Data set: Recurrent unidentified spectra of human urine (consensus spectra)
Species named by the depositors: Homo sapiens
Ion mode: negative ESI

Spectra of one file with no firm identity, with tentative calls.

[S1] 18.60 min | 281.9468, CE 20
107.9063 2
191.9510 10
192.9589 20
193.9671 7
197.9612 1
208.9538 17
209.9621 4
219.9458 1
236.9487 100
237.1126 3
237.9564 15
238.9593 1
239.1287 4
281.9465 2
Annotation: Reads as inorganic or metal-containing ion. Confidence 0.80.

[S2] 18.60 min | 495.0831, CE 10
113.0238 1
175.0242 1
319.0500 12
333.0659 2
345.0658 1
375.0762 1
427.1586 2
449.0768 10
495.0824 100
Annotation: Tentative formulas, best first: C14H23O19-, score 0.47; C18H23O14S-, score 0.16. Neutral losses: CH2O2 to 449.0768, C6H8O6 to 319.0500.

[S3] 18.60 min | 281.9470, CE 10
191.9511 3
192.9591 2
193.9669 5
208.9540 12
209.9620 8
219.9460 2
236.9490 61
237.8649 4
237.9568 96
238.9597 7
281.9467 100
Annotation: Reads as inorganic or metal-containing ion. Confidence 0.80.

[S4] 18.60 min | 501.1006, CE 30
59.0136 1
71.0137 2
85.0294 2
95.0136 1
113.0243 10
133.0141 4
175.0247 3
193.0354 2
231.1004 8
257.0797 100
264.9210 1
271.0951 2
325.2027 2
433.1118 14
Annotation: Tentative formulas, best first: C19H21N2O14-, score 0.20. Small ions: 113.0243 C5H5O3-.

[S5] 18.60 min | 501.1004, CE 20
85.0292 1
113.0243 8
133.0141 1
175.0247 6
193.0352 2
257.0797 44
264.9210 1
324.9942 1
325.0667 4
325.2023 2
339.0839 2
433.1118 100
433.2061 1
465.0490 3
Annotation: Tentative formulas, best first: C19H21N2O14-, score 0.22. Small ions: 113.0243 C5H5O3-.

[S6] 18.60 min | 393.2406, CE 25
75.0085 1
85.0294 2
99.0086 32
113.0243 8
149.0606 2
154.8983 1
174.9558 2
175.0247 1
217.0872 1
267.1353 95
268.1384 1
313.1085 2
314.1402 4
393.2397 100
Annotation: Tentative formulas, best first: C19H38O6P-, score 0.57; C21H33N2O5-, score 0.38. If right, neutral C19H39O6P, [M-H]-. Assuming C19H38O6P-: assigned ions: 267.1353 C11H24O5P-, 113.0243 C5H5O3-, 99.0086 C4H3O3-.

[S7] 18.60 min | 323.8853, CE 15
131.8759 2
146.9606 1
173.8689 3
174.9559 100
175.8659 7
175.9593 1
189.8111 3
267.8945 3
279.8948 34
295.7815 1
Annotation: Reads as inorganic or metal-containing ion. Confidence 0.80.

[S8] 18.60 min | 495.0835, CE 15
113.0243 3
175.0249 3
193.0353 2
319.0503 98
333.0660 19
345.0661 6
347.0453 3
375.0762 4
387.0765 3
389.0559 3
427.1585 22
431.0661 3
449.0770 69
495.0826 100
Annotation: Tentative formulas, best first: C14H23O19-, score 0.45; C27H15N2O8-, score 0.13; C18H23O14S-, score 0.10. Neutral losses: CH2O2 to 449.0770, C6H8O6 to 319.0503.

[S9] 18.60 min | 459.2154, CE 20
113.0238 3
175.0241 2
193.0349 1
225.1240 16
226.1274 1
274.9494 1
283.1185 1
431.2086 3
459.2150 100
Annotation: Ion formula probably C25H27N6O3-. Confidence 0.69.
Possible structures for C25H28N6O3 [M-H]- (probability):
- CC(O)CCC1=NC2(CCC(O)C2)C(=O)N1Cc1ccc(-c2ccccc2-c2nn[nH]n2)cc1: 0.24
- CCCc1nc(C(C)(C)O)c(C(=O)OC)n1Cc1ccc(-c2ccccc2-c2nn[nH]n2)cc1: 0.14
- not listed: 0.62
Assigned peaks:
- m/z 113.0238 C5H5O3-
- m/z 225.1240 C11H17N2O3-
- m/z 283.1185 C15H15N4O2-
- m/z 459.2150 precursor

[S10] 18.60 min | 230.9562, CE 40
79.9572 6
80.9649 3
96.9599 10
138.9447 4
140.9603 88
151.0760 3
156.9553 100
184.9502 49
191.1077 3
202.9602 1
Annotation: Reads as inorganic or metal-containing ion. Confidence 0.80.

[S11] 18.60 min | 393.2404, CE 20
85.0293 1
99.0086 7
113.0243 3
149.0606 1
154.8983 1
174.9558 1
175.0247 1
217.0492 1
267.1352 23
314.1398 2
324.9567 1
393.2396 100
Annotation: Tentative formulas, best first: C19H38O6P-, score 0.66; C21H33N2O5-, score 0.31. If right, neutral C19H39O6P, [M-H]-. Assuming C19H38O6P-: fragment formulas: 267.1352 C11H24O5P-, 149.0606 C9H9O2-, 113.0243 C5H5O3-, 99.0086 C4H3O3-.

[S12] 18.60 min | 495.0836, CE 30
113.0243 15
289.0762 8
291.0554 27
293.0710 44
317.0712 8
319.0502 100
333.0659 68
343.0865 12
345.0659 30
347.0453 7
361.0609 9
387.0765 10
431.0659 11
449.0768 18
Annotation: Tentative formulas, best first: C14H23O19-, score 0.50; C27H15N2O8-, score 0.09; C18H23O14S-, score 0.09. Assuming C14H23O19-: fragments: 449.0768 C13H21O17-, 431.0659 C13H19O16-, 387.0765 C12H19O14-, 361.0609 C10H17O14-, 347.0453 C9H15O14-, 345.0659 C10H17O13-, 343.0865 C11H19O12-, 333.0659 C9H17O13-, 319.0502 C8H15O13-, 317.0712 C9H17O12-, 293.0710 C7H17O12-, 291.0554 C7H15O12-, 289.0762 C8H17O11-, 113.0243 C5H5O3-. Neutral losses: CH2O2 to 449.0768, CH2O2 + H2O to 431.0659, C6H8O6 to 319.0502.

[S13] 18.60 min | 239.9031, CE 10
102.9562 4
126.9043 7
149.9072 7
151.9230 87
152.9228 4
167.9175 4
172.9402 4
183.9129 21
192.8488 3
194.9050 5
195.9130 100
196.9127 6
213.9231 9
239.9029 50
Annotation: Reads as inorganic or metal-containing ion. Confidence 0.80.

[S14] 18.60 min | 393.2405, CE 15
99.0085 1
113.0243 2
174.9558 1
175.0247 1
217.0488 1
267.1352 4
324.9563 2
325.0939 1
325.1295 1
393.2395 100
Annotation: Small ions: 113.0243 C5H5O3-, 99.0085 C4H3O3-. Possible markers: 113.0243 (hexuronic acid or hexose fragment).

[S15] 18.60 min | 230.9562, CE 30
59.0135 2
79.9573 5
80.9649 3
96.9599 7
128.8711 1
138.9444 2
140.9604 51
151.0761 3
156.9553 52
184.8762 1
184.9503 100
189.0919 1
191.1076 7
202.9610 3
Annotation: Reads as inorganic or metal-containing ion. Confidence 0.80.

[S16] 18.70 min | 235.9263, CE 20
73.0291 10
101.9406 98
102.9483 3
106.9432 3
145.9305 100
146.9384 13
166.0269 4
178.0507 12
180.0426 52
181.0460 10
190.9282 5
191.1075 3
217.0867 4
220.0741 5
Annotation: Reads as inorganic or metal-containing ion. Confidence 0.80.

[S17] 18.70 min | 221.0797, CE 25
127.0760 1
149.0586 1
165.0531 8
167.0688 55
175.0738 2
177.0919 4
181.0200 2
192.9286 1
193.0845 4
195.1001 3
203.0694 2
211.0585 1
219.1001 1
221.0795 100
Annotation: Unassigned.

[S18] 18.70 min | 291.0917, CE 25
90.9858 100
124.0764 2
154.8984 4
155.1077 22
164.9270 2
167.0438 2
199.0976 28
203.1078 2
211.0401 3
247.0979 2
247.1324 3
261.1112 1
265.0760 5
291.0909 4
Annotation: Tentative formulas, best first: C12H19O6S-, score 0.35; C13H15N4O2S-, score 0.20.

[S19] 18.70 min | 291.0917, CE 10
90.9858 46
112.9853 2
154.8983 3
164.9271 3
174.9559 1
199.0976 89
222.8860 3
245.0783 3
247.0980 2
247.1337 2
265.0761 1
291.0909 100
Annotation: Tentative formulas, best first: C12H19O6S-, score 0.28; C13H15N4O2S-, score 0.18.

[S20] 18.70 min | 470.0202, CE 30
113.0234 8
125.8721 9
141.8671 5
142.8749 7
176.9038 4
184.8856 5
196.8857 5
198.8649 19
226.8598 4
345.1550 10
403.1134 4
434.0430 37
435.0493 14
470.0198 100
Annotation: Ion formula probably C19H12ClF3N3O4S-.

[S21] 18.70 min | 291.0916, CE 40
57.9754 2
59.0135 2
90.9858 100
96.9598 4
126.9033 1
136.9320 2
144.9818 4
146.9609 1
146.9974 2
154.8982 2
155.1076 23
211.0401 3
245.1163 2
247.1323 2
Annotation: Tentative formulas, best first: C12H19O6S-, score 0.37; C13H15N4O2S-, score 0.20.

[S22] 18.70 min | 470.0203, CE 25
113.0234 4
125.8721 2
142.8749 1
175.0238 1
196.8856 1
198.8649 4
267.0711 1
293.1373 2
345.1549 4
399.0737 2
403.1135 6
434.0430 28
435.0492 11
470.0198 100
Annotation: Ion formula probably C19H12ClF3N3O4S-. Confidence 0.56.
Assigned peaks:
- m/z 267.0711 C16H12ClN2-
- m/z 434.0430 C19H11F3N3O4S- loss of HCl
- m/z 470.0198 precursor

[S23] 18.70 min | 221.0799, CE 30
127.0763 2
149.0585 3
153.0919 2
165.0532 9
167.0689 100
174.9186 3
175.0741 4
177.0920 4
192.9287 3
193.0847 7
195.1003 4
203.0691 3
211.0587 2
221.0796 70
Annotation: No confident match or formula.

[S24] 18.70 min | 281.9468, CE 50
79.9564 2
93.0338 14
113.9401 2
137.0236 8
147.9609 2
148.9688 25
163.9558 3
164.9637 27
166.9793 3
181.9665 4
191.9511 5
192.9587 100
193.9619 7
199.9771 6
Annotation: Reads as inorganic or metal-containing ion. Confidence 0.80.

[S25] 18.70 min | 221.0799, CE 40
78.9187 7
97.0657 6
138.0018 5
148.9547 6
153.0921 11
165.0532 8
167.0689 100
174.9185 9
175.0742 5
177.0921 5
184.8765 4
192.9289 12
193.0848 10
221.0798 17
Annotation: Neutral losses: CO to 193.0848.

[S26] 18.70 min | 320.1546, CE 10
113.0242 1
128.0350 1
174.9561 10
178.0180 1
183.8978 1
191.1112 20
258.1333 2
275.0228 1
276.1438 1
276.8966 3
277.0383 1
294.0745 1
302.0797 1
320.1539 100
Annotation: Ion formula probably C14H26NO5S-. Class: Carboxylic acids and derivatives. Confidence 0.57.
Possible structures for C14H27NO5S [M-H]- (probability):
- 2-acetamido-3-nonylsulfonylpropanoic acid, CCCCCCCCCS(=O)(=O)CC(NC(C)=O)C(=O)O: 0.15
- CCCCCC(O)C(CCO)SCC(NC(C)=O)C(=O)O: 0.10
- not listed: 0.75
Assigned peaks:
- m/z 113.0242 C5H5O3-
- m/z 128.0350 C5H6NO3-
- m/z 191.1112 C9H19O2S-
- m/z 258.1333 C12H20NO5- loss of C2H6S
- m/z 320.1539 precursor

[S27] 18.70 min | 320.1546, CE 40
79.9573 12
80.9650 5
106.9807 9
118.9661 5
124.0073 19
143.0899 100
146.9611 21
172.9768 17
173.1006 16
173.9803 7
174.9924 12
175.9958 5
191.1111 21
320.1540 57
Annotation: Tentative formulas, best first: C14H26NO5S-, score 0.13. Neutral losses: C5H7NO3 to 191.1111.

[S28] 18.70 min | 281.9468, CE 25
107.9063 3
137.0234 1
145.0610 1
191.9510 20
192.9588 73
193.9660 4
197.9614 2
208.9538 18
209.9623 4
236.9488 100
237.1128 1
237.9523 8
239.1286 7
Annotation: Reads as inorganic or metal-containing ion. Confidence 0.80.

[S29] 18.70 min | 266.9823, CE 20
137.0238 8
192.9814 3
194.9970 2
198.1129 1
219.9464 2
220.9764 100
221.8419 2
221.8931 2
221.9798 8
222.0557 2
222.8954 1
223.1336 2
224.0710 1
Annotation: Tentative formulas, best first: C7H7O9S-, score 0.59. Assuming C7H7O9S-: assigned ions: 220.9764 C6H5O7S-, 137.0238 C7H5O3-. Neutral losses: CH2O2 to 220.9764.
